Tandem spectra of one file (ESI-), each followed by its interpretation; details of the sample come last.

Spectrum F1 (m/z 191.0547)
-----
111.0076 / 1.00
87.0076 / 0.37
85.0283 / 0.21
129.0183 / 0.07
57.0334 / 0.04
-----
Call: No annotation. The spectrum may be mixed. It comes off at 128 s. CE 40.

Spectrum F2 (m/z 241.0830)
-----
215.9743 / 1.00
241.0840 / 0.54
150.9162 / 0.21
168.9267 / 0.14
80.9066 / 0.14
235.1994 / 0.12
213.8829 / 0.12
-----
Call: Reads as inorganic or metal-containing ion. A better scan would help confirm this. (p = 0.78). It comes off at 122 s. CE 40.

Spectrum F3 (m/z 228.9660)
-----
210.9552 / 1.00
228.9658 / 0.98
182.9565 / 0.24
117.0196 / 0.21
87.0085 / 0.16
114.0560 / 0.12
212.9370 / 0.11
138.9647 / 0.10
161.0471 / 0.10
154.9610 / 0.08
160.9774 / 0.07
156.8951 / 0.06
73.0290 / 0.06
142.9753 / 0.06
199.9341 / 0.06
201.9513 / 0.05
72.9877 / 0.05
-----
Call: Reads as inorganic or metal-containing ion. (p = 0.80) The spectrum may be mixed. It comes off at 124 s. CE 40.

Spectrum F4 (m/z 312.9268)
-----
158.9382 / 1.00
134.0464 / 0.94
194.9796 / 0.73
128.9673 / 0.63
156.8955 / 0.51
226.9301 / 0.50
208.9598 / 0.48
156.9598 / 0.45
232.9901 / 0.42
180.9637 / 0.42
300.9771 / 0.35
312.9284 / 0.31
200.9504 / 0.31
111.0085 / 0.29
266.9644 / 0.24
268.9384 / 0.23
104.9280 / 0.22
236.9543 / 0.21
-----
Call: Reads as inorganic or metal-containing ion. (p = 0.80) The spectrum may be mixed. It comes off at 126 s. CE 40.

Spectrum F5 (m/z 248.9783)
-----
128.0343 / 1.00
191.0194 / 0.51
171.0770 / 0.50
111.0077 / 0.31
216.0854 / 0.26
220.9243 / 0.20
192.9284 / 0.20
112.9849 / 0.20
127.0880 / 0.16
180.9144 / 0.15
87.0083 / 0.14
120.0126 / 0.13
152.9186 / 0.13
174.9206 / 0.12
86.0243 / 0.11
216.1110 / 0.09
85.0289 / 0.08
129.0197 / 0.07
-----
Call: No confident match or formula. The spectrum may be mixed. It comes off at 125 s. CE 40.

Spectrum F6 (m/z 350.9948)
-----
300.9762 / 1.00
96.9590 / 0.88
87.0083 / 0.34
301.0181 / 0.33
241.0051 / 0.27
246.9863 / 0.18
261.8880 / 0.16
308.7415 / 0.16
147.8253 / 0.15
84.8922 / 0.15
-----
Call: Reads as inorganic or metal-containing ion. (p = 0.65) The spectrum may be mixed. It comes off at 121 s. CE 40.

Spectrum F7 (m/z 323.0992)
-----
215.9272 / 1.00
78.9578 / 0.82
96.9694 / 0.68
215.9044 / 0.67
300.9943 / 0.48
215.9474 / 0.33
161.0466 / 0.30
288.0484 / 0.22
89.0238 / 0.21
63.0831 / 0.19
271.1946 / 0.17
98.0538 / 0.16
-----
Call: Tentative composition C12H19O10-. A better scan would help confirm this. Some main peaks are unassigned, so the spectrum may be mixed. The spectrum may be mixed. It comes off at 122 s. CE 40.

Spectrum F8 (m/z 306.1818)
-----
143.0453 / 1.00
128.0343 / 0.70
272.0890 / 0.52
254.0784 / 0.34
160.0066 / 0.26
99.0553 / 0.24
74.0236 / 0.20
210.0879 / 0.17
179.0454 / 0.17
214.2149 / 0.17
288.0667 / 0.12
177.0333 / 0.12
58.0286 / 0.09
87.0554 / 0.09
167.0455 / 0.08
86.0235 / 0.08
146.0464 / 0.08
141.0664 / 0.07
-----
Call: No annotation. The spectrum may be mixed. It comes off at 122 s. CE 40.

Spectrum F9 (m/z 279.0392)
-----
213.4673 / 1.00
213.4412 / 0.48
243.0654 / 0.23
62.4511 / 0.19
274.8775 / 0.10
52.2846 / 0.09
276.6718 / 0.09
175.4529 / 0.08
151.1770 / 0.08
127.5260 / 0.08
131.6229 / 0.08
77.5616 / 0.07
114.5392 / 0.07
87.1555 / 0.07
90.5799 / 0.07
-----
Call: Tentative composition C9H12ClN2O6-. Some main peaks are unassigned, so the spectrum may be mixed. It comes off at 128 s. CE 40.

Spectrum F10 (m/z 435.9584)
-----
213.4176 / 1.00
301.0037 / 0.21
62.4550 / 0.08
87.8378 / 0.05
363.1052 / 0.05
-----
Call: Reads as inorganic or metal-containing ion. A better scan would help confirm this. (p = 0.78). It comes off at 121 s. CE 40.

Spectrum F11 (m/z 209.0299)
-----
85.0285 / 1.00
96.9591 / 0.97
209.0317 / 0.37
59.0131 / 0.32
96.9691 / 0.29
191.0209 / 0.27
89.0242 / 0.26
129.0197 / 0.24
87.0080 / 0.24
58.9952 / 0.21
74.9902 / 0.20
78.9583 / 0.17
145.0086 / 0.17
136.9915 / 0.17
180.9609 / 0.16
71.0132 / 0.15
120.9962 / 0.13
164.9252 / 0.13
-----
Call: Tentative composition C6H9O8-. The spectrum may be mixed. It comes off at 120 s. CE 40.

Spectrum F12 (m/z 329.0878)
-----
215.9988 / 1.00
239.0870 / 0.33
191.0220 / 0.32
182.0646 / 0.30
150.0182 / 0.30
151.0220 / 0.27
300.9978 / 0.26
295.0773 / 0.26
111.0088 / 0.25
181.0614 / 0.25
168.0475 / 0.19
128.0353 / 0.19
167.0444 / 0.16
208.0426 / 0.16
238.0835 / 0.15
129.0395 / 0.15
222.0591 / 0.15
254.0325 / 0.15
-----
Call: Tentative composition C14H17O9-. A better scan would help confirm this. The spectrum may be mixed. It comes off at 123 s. CE 40.

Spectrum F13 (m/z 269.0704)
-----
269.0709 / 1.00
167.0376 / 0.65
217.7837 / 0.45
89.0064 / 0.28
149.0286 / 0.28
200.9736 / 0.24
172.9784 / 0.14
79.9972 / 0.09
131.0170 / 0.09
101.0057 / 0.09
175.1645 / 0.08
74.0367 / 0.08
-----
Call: Tentative composition C9H15O9-. The selected precursor is its M+2 isotope peak. It comes off at 124 s. CE 40.

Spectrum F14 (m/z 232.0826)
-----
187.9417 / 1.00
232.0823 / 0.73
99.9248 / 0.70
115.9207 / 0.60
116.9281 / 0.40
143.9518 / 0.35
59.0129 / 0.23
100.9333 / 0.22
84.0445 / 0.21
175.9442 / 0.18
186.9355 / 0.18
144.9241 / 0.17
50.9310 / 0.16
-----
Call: Reads as inorganic or metal-containing ion. (p = 0.80) The spectrum may be mixed. It comes off at 120 s. CE 40.

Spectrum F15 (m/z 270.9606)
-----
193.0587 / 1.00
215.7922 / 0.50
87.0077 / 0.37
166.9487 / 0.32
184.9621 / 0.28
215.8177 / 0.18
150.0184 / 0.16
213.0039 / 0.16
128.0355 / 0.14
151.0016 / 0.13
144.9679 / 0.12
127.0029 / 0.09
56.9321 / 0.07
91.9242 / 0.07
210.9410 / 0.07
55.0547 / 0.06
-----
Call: No confident match or formula. It comes off at 126 s. CE 40.

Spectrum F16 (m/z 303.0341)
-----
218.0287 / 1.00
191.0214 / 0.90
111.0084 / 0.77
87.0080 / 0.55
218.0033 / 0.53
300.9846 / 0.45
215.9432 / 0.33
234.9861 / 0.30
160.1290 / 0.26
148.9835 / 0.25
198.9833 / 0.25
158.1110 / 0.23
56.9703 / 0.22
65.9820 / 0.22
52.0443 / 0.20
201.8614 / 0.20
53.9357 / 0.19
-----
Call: Not annotated. It comes off at 122 s. CE 40.

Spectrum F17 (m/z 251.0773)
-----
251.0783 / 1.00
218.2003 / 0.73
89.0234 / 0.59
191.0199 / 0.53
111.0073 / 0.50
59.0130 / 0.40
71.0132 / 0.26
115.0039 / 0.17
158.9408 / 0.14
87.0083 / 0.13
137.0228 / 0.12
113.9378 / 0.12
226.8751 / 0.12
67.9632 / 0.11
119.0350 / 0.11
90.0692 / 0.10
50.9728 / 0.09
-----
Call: Neutral losses: C5H8O4 to 119.0350, C6H10O5 to 89.0234, C6H12O6 to 71.0132. It comes off at 127 s. CE 40.

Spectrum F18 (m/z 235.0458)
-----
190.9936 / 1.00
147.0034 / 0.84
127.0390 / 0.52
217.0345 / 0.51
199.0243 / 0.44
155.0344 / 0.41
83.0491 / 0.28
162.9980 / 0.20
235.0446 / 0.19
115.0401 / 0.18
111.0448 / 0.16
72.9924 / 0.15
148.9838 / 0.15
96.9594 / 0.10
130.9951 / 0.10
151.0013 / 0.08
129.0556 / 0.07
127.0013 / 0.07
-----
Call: Tentative composition C8H11O8-. (p = 0.78) The spectrum may be mixed. It comes off at 129 s. CE 40.
Peak assignments: 235.0446: C8H11O8- (precursor); 217.0345: C8H9O7- (H2O lost); 199.0243: C8H7O6- (2 H2O lost); 155.0344: C7H7O4- (CH4O4 lost); 129.0556: C6H9O3-; 127.0390: C6H7O3-; 115.0401: C5H7O3-; 111.0448: C6H7O2-; 83.0491: C5H7O-; 72.9924: C2HO3-

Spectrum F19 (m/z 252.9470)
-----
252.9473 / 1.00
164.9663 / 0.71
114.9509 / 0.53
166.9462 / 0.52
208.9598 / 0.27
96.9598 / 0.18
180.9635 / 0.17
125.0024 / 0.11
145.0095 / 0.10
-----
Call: Reads as inorganic or metal-containing ion. (p = 0.80). It comes off at 128 s. CE 40.

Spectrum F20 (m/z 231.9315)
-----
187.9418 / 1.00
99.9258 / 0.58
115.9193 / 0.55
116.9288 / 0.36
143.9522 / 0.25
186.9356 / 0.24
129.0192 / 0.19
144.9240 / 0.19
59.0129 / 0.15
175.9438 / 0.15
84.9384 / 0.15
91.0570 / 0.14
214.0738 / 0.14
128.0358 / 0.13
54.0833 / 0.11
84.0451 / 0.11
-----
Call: Reads as inorganic or metal-containing ion. (p = 0.80). It comes off at 123 s. CE 40.

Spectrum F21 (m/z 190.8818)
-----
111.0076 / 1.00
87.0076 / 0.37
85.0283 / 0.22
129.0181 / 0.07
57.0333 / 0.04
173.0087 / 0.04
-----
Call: No annotation. The spectrum may be mixed. It comes off at 126 s. CE 40.

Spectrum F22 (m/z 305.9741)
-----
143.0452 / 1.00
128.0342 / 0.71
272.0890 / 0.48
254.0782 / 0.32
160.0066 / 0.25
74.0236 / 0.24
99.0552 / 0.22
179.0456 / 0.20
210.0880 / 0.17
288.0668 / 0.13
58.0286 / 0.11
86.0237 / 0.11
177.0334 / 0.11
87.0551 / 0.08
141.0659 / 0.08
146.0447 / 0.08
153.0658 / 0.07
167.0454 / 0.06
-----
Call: No annotation. The spectrum may be mixed. It comes off at 121 s. CE 40.

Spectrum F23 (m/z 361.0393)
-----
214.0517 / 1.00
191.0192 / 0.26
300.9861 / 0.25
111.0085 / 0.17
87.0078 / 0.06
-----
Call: Not annotated. It comes off at 127 s. CE 40.

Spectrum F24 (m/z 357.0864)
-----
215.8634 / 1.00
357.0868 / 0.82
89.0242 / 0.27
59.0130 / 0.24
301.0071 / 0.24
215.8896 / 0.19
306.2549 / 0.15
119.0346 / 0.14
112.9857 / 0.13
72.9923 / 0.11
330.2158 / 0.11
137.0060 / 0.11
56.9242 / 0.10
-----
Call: No confident match or formula. It comes off at 124 s. CE 40.

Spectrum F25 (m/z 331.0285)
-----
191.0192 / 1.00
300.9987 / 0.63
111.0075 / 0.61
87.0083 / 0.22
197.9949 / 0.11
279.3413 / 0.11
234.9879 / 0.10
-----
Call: No annotation. It comes off at 126 s. CE 40.

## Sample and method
Species: Triticum aestivum
Acquired on: Thermo Q Exactive HF-X Orbitrap
Study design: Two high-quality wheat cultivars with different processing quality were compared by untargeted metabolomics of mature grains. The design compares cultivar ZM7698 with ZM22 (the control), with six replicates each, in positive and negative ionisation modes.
Method: negative polarity, C18
Strain: Zhengmai 7698
Material: grain
Extract: 80% methanol
Run details: cultivar: ZM7698
Dataset: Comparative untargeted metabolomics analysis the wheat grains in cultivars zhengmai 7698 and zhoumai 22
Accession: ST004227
